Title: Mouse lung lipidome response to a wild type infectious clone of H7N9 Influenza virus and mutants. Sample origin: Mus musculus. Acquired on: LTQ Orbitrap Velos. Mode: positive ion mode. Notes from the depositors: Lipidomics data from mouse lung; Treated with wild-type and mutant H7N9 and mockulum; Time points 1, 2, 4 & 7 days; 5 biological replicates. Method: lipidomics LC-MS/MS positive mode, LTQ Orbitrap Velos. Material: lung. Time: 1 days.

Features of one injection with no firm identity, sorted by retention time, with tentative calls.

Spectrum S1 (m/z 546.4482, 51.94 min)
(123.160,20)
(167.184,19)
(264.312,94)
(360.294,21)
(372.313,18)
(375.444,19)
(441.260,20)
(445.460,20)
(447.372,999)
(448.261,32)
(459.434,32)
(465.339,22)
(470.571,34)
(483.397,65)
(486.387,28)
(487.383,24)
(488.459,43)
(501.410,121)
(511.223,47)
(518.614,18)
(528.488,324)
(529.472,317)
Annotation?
Composition C34H60NO4+; not identified further. A better scan would help confirm this.

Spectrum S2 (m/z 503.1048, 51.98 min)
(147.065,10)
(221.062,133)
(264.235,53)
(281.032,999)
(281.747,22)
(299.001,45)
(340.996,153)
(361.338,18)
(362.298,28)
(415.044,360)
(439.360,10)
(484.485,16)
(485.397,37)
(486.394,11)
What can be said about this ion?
Reads as siloxane background ion. A better scan would help confirm this.

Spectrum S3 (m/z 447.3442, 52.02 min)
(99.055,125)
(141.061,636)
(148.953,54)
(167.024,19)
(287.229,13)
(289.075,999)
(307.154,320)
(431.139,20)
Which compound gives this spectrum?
Best ion formula, uncertain: C28H47O4+. A better scan would help confirm this. Some main peaks are unassigned, so the spectrum may be mixed.

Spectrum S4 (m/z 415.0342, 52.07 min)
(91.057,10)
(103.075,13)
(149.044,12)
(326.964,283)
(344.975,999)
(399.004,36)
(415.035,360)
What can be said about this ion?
Reads as inorganic or metal-containing ion.

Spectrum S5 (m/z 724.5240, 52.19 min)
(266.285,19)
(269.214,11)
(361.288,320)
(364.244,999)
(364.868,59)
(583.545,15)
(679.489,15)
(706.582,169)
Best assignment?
Composition C41H75NO7P+; not identified further. A better scan would help confirm this.

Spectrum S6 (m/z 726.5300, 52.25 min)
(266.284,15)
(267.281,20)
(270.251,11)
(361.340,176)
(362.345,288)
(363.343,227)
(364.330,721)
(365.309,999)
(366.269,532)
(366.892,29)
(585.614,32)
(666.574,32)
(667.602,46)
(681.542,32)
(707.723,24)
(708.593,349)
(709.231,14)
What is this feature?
Best ion formula, uncertain: C41H75NO7P+. The selected precursor is its M+2 isotope peak.

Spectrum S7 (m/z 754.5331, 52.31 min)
(91.054,45) C7H7+
(95.085,99) C7H11+
(97.101,37)
(109.101,62) C8H13+
(119.085,73) C9H11+
(121.101,51) C9H13+
(123.116,49) C9H15+
(133.101,52) C10H13+
(146.981,999)
(148.997,43)
(184.072,221) C5H15NO4P+
(203.178,101) C15H23+
(253.252,44) C17H33O+
(327.288,580) C20H39O3+
(330.278,46) C22H36NO+
(381.298,44) C23H41O4+
(439.220,53)
(549.485,478) C35H65O4+
(571.467,777) C37H63O4+
(613.516,550) C40H69O4+
(695.458,207) C39H68O8P+ (loss of C3H9N)
(754.526,70) C42H77NO8P+ (precursor)
Identity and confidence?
Composition C42H77NO8P+; not identified further. Likely class: Glycerophospholipids.

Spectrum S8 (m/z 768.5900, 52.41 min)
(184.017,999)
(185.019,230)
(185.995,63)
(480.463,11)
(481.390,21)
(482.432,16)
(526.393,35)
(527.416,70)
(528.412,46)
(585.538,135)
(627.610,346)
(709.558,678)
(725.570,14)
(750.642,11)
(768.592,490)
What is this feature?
Best ion formula, uncertain: C44H83NO7P+. A better scan would help confirm this.
